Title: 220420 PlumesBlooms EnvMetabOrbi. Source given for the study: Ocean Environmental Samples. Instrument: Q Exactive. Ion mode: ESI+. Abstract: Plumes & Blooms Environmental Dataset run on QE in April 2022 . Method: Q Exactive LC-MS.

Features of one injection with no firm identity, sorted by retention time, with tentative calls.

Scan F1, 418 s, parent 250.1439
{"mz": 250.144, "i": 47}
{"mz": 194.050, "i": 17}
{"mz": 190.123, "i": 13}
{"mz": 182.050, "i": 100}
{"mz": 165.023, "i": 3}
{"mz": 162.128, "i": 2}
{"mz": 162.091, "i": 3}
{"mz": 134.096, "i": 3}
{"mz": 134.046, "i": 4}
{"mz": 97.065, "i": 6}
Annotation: Composition C14H20NO3+; not identified further. This scan alone may not settle the call.

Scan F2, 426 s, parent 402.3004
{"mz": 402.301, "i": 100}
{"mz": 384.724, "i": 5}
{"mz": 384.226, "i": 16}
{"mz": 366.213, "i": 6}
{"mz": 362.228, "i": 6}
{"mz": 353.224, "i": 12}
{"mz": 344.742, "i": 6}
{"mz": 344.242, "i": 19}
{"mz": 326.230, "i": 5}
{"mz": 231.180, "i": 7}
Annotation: Unassigned.

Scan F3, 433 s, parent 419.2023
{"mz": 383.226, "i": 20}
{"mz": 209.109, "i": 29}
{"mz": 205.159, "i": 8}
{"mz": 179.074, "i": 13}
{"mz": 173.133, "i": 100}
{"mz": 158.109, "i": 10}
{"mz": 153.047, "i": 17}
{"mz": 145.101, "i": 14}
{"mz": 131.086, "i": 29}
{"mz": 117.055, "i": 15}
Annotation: Precursor loses HCl to 383.226. By mass alone: 173.133 C13H17+, 145.101 C11H13+, 131.086 C10H11+, 117.055 C5H9O3+.

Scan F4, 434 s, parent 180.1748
{"mz": 180.175, "i": 100} <precursor>
{"mz": 163.112, "i": 6}
{"mz": 121.100, "i": 5} <C9H13+ (loss of C3H9N)>
{"mz": 112.051, "i": 10}
{"mz": 109.101, "i": 5} <C8H13+ (loss of C4H9N)>
{"mz": 107.085, "i": 6} <C8H11+ (loss of C4H11N)>
{"mz": 96.081, "i": 7} <C6H10N+ (loss of C6H12)>
{"mz": 95.086, "i": 5} <C7H11+ (loss of C5H11N)>
{"mz": 81.070, "i": 5} <C6H9+ (loss of C6H13N)>
{"mz": 79.054, "i": 5} <C6H7+>
Annotation: Likely formula C12H21N ([M+H]+, ion C12H22N+).
Ranked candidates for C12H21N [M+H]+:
  11% rimantadine, CC(N)C12CC3CC(CC(C3)C1)C2
  8% 1-azatricyclo[7.3.1.05,13]tridecane, C1CC2CCCN3CCCC(C1)C23
  4% tricyclo[4.3.3.01,6]dodecan-8-amine, NC1CC23CCCCC2(CCC3)C1
  77% something else

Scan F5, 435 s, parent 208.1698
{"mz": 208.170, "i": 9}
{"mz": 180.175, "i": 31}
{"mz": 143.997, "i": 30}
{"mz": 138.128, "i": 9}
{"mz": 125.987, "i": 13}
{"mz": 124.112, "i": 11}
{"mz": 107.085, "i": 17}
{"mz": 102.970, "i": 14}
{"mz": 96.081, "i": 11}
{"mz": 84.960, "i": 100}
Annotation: Ion formula probably C13H22NO+. Some main peaks are unassigned, so the spectrum may be mixed.

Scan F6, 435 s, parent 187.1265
{"mz": 187.127, "i": 61} <precursor>
{"mz": 142.068, "i": 4} <C7H12NS+ (loss of C2H7N)>
{"mz": 119.975, "i": 4}
{"mz": 118.968, "i": 3}
{"mz": 116.952, "i": 2}
{"mz": 109.101, "i": 5} <C8H13+ (loss of CH6N2S)>
{"mz": 105.048, "i": 4}
{"mz": 88.022, "i": 100} <C3H6NS+ (loss of C6H13N)>
{"mz": 83.086, "i": 18} <C6H11+>
Annotation: [M+H]+ of C9H18N2S; best candidate, uncertain: 3-cyclohexyl-1,1-dimethylthiourea, CN(C)C(=S)NC1CCCCC1.
Ranked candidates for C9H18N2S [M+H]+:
  65% 3-cyclohexyl-1,1-dimethylthiourea, CN(C)C(=S)NC1CCCCC1
  35% something else

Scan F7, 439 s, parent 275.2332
{"mz": 231.159, "i": 10}
{"mz": 230.175, "i": 27} <C12H24NO3+ (loss of C2H7N)>
{"mz": 198.149, "i": 100} <C11H20NO2+ (loss of C3H11NO)>
{"mz": 180.139, "i": 7} <C11H18NO+ (loss of C3H13NO2)>
{"mz": 170.154, "i": 2}
{"mz": 163.112, "i": 3}
{"mz": 153.128, "i": 8}
{"mz": 152.143, "i": 6}
{"mz": 135.117, "i": 11} <C10H15+>
Annotation: Ion formula probably C14H31N2O3+.

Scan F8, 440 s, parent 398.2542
{"mz": 398.255, "i": 100} <precursor>
{"mz": 381.196, "i": 11}
{"mz": 363.180, "i": 18}
{"mz": 349.165, "i": 10}
{"mz": 345.170, "i": 12}
{"mz": 335.185, "i": 52} <C19H27O5+ (loss of C2H9NO)>
{"mz": 321.170, "i": 10} <C18H25O5+ (loss of C3H11NO)>
{"mz": 317.175, "i": 13} <C19H25O4+ (loss of C2H11NO2)>
{"mz": 285.148, "i": 11} <C18H21O3+>
{"mz": 143.107, "i": 42} <C8H15O2+>
Annotation: Ion formula probably C21H36NO6+.

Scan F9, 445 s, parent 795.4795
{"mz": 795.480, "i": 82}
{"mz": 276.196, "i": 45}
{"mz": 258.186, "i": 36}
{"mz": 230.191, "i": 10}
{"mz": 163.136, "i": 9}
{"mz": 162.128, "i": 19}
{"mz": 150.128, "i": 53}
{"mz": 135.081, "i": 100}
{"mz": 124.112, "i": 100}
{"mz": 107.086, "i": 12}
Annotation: By mass alone: 162.128 C11H16N+, 150.128 C10H16N+, 135.081 C9H11O+, 124.112 C8H14N+, 107.086 C8H11+.

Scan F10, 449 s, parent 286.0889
{"mz": 286.091, "i": 11} <precursor>
{"mz": 269.174, "i": 3}
{"mz": 269.138, "i": 4}
{"mz": 251.165, "i": 2}
{"mz": 250.112, "i": 100} <C11H16N5S+ (loss of HCl)>
{"mz": 194.050, "i": 50} <C7H8N5S+ (loss of C4H9Cl)>
{"mz": 182.050, "i": 11} <C6H8N5S+>
{"mz": 125.096, "i": 2}
Annotation: Likely formula C11H16ClN5S ([M+H]+, ion C11H17ClN5S+).

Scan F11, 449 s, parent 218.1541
{"mz": 218.154, "i": 100} <precursor>
{"mz": 183.102, "i": 3}
{"mz": 174.084, "i": 3}
{"mz": 169.101, "i": 3} <C13H13+ (loss of CH7NO)>
{"mz": 145.102, "i": 7} <C11H13+ (loss of C3H7NO)>
{"mz": 143.086, "i": 3} <C11H11+ (loss of C3H9NO)>
{"mz": 126.091, "i": 3} <C7H12NO+ (loss of C7H8)>
{"mz": 105.070, "i": 7} <C8H9+>
{"mz": 91.054, "i": 18} <C7H7+>
{"mz": 88.076, "i": 3} <C4H10NO+>
Annotation: Likely formula C14H19NO ([M+H]+, ion C14H20NO+).

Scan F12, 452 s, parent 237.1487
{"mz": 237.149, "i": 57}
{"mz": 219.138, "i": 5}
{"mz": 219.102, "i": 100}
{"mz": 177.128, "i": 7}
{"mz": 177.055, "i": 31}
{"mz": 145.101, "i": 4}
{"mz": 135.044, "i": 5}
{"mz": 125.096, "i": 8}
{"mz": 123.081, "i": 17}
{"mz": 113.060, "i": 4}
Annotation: Likely formula C14H20O3 ([M+H]+, ion C14H21O3+). Some main peaks are unassigned, so the spectrum may be mixed.

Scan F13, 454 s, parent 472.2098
{"mz": 449.053, "i": 75}
{"mz": 419.165, "i": 26}
{"mz": 405.063, "i": 22}
{"mz": 265.099, "i": 23} <C15H18ClO2+>
{"mz": 247.089, "i": 100} <C15H16ClO+>
{"mz": 221.097, "i": 31} <C16H13O+>
{"mz": 211.112, "i": 67} <C15H15O+>
{"mz": 197.096, "i": 85} <C14H13O+>
{"mz": 171.081, "i": 97} <C12H11O+>
{"mz": 107.049, "i": 59} <C7H7O+>
Annotation: Ion formula probably C23H35ClNO7+.

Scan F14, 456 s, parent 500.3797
{"mz": 483.352, "i": 9} <C24H51O9+ (loss of NH3)>
{"mz": 291.217, "i": 5}
{"mz": 251.186, "i": 5} <C12H27O5+>
{"mz": 233.175, "i": 20} <C12H25O4+>
{"mz": 175.133, "i": 41} <C9H19O3+>
{"mz": 117.091, "i": 100} <C6H13O2+>
{"mz": 115.076, "i": 10} <C6H11O2+>
{"mz": 101.096, "i": 6} <C6H13O+>
{"mz": 99.080, "i": 5} <C6H11O+>
{"mz": 81.070, "i": 5} <C6H9+>
Annotation: [M+NH4]+ of C24H50O9, probably PPG (8), CC(O)COC(C)COC(C)COC(C)COC(C)COC(C)COC(C)COC(C)CO. Class: Organooxygen compounds.
Ranked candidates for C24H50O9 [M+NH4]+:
  76% PPG (8), CC(O)COC(C)COC(C)COC(C)COC(C)COC(C)COC(C)COC(C)CO
  5% OCCCOCCCOCCCOCCCOCCCOCCCOCCCOCCCO
  4% CC(O)COC(C)COC(C)COC(C)COCC(C)OCC(C)OCC(C)OCC(C)O
  15% something else

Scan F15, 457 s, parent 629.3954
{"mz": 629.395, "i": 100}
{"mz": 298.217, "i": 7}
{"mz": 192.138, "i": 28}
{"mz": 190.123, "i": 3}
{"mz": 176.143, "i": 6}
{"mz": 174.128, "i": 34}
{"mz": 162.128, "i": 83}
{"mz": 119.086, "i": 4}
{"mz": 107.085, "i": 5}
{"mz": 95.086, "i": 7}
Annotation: By mass alone: 174.128 C12H16N+, 162.128 C11H16N+, 107.085 C8H11+, 95.086 C7H11+. Formula candidates: C39H53N2O5+ (score 0.46, explains 97%).

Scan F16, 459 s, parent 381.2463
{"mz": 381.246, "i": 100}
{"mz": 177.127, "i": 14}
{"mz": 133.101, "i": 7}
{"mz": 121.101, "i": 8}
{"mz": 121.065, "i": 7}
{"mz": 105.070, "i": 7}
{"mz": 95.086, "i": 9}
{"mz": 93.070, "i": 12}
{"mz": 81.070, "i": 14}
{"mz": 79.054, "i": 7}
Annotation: Formula candidates: C22H37O3S+ (score 0.54, explains 100%). Under C22H37O3S+: peaks explained: 177.127 C12H17O+, 133.101 C10H13+, 121.101 C9H13+, 121.065 C8H9O+, 105.070 C8H9+, 95.086 C7H11+, 93.070 C7H9+, 81.070 C6H9+, 79.054 C6H7+.

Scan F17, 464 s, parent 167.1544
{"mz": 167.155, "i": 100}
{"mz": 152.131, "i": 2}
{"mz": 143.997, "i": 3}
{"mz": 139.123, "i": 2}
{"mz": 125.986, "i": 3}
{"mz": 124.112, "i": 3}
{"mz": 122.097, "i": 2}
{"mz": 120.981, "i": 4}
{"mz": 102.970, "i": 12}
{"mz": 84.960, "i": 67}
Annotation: Ion formula probably C10H19N2+. This spectrum alone may not be enough to confirm it.

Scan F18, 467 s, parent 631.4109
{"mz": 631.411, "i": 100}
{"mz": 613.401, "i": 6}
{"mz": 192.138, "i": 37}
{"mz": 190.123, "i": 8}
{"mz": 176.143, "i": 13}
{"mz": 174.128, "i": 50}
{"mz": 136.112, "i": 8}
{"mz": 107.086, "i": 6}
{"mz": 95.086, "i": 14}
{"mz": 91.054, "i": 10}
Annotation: Precursor loses H2O to 613.401. Formula candidates: C39H55N2O5+ (score 0.75, explains 94%). Top candidate: [M+H]+ of C39H54N2O5. Under C39H55N2O5+: main product ions: 613.401 C39H53N2O4+, 192.138 C12H18NO+, 190.123 C12H16NO+, 176.143 C12H18N+, 174.128 C12H16N+, 136.112 C9H14N+, 107.086 C8H11+, 95.086 C7H11+, 91.054 C7H7+.

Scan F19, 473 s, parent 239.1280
{"mz": 239.128, "i": 10} <precursor>
{"mz": 179.107, "i": 100} <C11H15O2+ (loss of C2H4O2)>
{"mz": 137.060, "i": 18} <C8H9O2+>
{"mz": 95.049, "i": 4} <C6H7O+>
Annotation: Likely formula C13H18O4 ([M+H]+, ion C13H19O4+). This scan alone may not settle the call.

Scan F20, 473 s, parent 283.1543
{"mz": 223.133, "i": 84} <C13H19O3+ (loss of C2H4O2)>
{"mz": 205.123, "i": 28} <C13H17O2+ (loss of C2H6O3)>
{"mz": 181.122, "i": 46} <C11H17O2+>
{"mz": 149.060, "i": 30} <C9H9O2+>
{"mz": 141.055, "i": 25} <C7H9O3+>
{"mz": 139.076, "i": 15} <C8H11O2+>
{"mz": 125.096, "i": 100} <C8H13O+>
{"mz": 107.086, "i": 51} <C8H11+>
{"mz": 85.029, "i": 20} <C4H5O2+>
{"mz": 83.086, "i": 17} <C6H11+>
Annotation: Likely formula C15H22O5 ([M+H]+, ion C15H23O5+).

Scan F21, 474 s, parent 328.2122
{"mz": 293.174, "i": 17}
{"mz": 283.154, "i": 42} <C15H23O5+ (loss of C2H7N)>
{"mz": 265.180, "i": 19} <C16H25O3+ (loss of CH5NO2)>
{"mz": 223.133, "i": 100} <C13H19O3+>
{"mz": 214.199, "i": 39}
{"mz": 213.197, "i": 30}
{"mz": 205.122, "i": 36}
{"mz": 181.122, "i": 16} <C11H17O2+>
{"mz": 125.096, "i": 44} <C8H13O+>
{"mz": 107.086, "i": 18} <C8H11+>
Annotation: Ion formula probably C17H30NO5+.

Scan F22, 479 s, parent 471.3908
{"mz": 471.392, "i": 3} <precursor>
{"mz": 339.301, "i": 56} <C20H39N2O2+>
{"mz": 174.127, "i": 2}
{"mz": 170.154, "i": 100} <C10H20NO+>
{"mz": 91.893, "i": 5}
{"mz": 80.948, "i": 2}
Annotation: Ion formula probably C25H51N4O4+.

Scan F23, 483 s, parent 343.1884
{"mz": 343.186, "i": 25} <precursor>
{"mz": 243.100, "i": 100} <C8H20O6P+>
{"mz": 240.233, "i": 13}
{"mz": 199.073, "i": 28} <C6H16O5P+>
{"mz": 143.011, "i": 81} <C2H8O5P+>
{"mz": 125.000, "i": 32} <C2H6O4P+>
{"mz": 101.096, "i": 41} <C6H13O+>
{"mz": 98.984, "i": 97} <H4O4P+>
{"mz": 89.060, "i": 15} <C4H9O2+>
{"mz": 83.086, "i": 44} <C6H11+>
Annotation: [M+H]+ of C14H31O7P; best candidate, uncertain: bis(2-butoxyethyl) 2-hydroxyethyl phosphate, CCCCOCCOP(=O)(OCCO)OCCOCCCC.
Ranked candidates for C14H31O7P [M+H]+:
  63% bis(2-butoxyethyl) 2-hydroxyethyl phosphate, CCCCOCCOP(=O)(OCCO)OCCOCCCC
  5% CCCCOCCOCCOP(=O)(O)OCCOCCCC (in silico)
  32% something else

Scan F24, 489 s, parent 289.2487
{"mz": 245.175, "i": 11}
{"mz": 244.191, "i": 23} <C13H26NO3+ (loss of C2H7N)>
{"mz": 212.165, "i": 100} <C12H22NO2+ (loss of C3H11NO)>
{"mz": 194.154, "i": 6} <C12H20NO+ (loss of C3H13NO2)>
{"mz": 184.170, "i": 2}
{"mz": 167.143, "i": 6}
{"mz": 166.159, "i": 8}
{"mz": 159.117, "i": 2}
{"mz": 149.133, "i": 10} <C11H17+>
Annotation: Ion formula probably C15H33N2O3+.

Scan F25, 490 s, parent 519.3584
{"mz": 519.358, "i": 53} <precursor>
{"mz": 475.369, "i": 100} <C32H47N2O+ (loss of CO2)>
{"mz": 324.269, "i": 3}
{"mz": 256.206, "i": 7} <C18H26N+>
{"mz": 229.183, "i": 10}
{"mz": 214.159, "i": 18} <C15H20N+>
Annotation: Likely formula C33H46N2O3 ([M+H]+, ion C33H47N2O3+).

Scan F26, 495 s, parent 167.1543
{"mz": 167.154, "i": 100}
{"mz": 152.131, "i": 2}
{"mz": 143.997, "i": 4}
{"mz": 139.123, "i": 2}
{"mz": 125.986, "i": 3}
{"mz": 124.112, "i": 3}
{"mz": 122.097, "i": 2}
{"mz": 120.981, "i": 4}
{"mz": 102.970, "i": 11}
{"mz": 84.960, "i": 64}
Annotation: Ion formula probably C10H19N2+. This spectrum alone may not be enough to confirm it.

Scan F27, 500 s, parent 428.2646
{"mz": 197.117, "i": 67} <C11H17O3+>
{"mz": 165.091, "i": 100} <C10H13O2+>
{"mz": 157.086, "i": 19} <C8H13O3+>
{"mz": 139.112, "i": 13} <C9H15O+>
{"mz": 125.060, "i": 18} <C7H9O2+>
{"mz": 109.065, "i": 23} <C7H9O+>
{"mz": 107.086, "i": 13} <C8H11+>
{"mz": 95.085, "i": 15} <C7H11+>
{"mz": 95.049, "i": 25} <C6H7O+>
{"mz": 83.049, "i": 24} <C5H7O+>
Annotation: Likely formula C22H37NO7 ([M+H]+, ion C22H38NO7+).

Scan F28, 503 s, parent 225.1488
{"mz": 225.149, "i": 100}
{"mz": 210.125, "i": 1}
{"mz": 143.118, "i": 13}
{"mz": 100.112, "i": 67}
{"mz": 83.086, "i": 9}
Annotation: Composition C13H21O3+; not identified further. This scan alone may not settle the call.

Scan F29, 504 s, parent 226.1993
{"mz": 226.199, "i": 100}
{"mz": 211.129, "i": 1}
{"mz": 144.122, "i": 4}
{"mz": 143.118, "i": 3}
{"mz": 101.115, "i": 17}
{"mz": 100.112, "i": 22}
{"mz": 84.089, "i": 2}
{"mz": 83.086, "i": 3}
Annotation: [M+H]+ of C13H24N2O: Dicyclohexylurea, O=C(NC1CCCCC1)NC1CCCCC1. What was isolated is the M+1 isotope of that ion.

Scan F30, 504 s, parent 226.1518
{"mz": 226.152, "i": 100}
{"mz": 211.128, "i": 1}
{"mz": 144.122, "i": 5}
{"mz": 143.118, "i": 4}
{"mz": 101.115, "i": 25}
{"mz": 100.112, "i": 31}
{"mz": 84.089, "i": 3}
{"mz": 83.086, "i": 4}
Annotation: Composition C13H21O3+; not identified further. What was isolated is the M+1 isotope of that ion.

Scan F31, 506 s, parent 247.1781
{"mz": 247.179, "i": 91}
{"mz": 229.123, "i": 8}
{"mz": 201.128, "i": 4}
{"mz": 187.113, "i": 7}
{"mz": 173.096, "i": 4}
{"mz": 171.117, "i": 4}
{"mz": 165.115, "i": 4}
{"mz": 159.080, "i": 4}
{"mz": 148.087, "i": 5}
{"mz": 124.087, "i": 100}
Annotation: Composition C13H24N2NaO+; not identified further. This ion alone may not settle the call.

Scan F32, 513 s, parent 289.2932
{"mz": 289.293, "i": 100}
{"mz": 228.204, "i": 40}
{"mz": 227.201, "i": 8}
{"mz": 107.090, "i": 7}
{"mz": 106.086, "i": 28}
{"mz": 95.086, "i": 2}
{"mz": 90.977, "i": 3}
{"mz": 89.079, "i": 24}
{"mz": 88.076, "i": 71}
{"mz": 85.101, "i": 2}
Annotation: By mass alone: 88.076 C4H10NO+.

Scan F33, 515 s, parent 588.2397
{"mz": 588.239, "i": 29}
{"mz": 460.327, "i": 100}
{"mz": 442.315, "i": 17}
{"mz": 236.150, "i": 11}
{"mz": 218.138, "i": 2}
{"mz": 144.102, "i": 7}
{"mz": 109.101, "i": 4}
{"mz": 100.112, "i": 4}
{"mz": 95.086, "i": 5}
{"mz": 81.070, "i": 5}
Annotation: By mass alone: 144.102 C7H14NO2+, 95.086 C7H11+.

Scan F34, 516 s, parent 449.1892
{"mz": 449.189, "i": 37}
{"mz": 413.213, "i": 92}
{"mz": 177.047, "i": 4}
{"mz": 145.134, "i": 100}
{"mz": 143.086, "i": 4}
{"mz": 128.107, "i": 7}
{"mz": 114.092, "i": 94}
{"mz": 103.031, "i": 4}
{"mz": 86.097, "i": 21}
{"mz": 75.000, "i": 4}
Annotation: Precursor loses HCl to 413.213. By mass alone: 145.134 C7H17N2O+, 128.107 C7H14NO+, 114.092 C6H12NO+, 86.097 C5H12N+.
